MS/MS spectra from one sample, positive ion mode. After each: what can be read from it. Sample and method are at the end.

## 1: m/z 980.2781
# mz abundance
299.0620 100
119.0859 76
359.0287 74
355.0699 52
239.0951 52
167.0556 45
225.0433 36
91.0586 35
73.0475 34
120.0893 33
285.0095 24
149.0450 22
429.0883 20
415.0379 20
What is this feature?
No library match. No confident formula. Small ions: 119.0859 C9H11+. tR 457 s.

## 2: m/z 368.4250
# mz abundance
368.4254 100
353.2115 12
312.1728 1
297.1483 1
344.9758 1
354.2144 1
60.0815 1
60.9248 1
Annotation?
Ion formula probably C25H54N+. This scan alone may not settle the call. tR 461 s.

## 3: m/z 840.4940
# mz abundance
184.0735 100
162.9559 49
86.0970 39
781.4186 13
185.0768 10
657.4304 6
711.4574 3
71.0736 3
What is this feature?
Likely the lipid PC 38:8 (C46H76NO8P, [M+K]+). This ion alone may not settle the call. tR 464 s.
Assigned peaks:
- 162.9559 C2H5KO4P+
- 86.0970 C5H12N+

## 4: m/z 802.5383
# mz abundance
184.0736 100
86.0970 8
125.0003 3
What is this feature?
C46H77NO8P+; most likely C46H76NO8P as [M+H]+. No structure assigned. Class: Glycerophospholipids. tR 465 s.
Assigned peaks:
- 184.0736 C5H15NO4P+
- 86.0970 C5H12N+

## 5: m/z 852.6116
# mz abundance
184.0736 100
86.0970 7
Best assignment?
Likely the lipid PC 40:5;O (C48H86NO9P, [M+H]+). tR 468 s.
Assigned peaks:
- 184.0736 C5H15NO4P+
- 86.0970 C5H12N+

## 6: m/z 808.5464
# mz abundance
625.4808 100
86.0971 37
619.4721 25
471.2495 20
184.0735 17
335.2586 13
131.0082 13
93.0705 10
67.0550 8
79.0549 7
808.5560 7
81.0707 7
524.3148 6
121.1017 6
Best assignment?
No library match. No confident formula. Small ions: 121.1017 C9H13+, 93.0705 C7H9+, 86.0971 C5H12N+, 81.0707 C6H9+, 79.0549 C6H7+, 67.0550 C5H7+. tR 471 s.

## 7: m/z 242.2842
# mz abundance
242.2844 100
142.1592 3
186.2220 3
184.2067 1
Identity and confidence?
[M]+ of C16H36N; best candidate, uncertain: Tetrabutylammonium, CCCC[N+](CCCC)(CCCC)CCCC. Class: Organonitrogen compounds. tR 471 s.
Chance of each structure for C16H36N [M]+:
- 0.54 Tetrabutylammonium, CCCC[N+](CCCC)(CCCC)CCCC
- 0.46 not listed
Assigned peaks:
- 242.2844 precursor
- 186.2220 C12H28N+
- 184.2067 C12H26N+
- 142.1592 C9H20N+

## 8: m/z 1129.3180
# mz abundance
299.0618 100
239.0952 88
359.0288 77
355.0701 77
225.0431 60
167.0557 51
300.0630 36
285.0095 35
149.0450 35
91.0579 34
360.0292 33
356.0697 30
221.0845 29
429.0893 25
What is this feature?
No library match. No confident formula. Small ions: 149.0450 C5H9O5+. tR 472 s.

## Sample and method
Organism: Danio rerio
Mass spectrometer: Thermo Q Exactive HF-X Orbitrap
Preparation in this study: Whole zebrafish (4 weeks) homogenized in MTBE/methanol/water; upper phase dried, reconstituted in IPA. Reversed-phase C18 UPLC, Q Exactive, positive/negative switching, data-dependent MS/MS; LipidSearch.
Genotype: wild type
Material: muscle
Method: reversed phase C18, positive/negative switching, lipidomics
Time: 4 weeks
Sample: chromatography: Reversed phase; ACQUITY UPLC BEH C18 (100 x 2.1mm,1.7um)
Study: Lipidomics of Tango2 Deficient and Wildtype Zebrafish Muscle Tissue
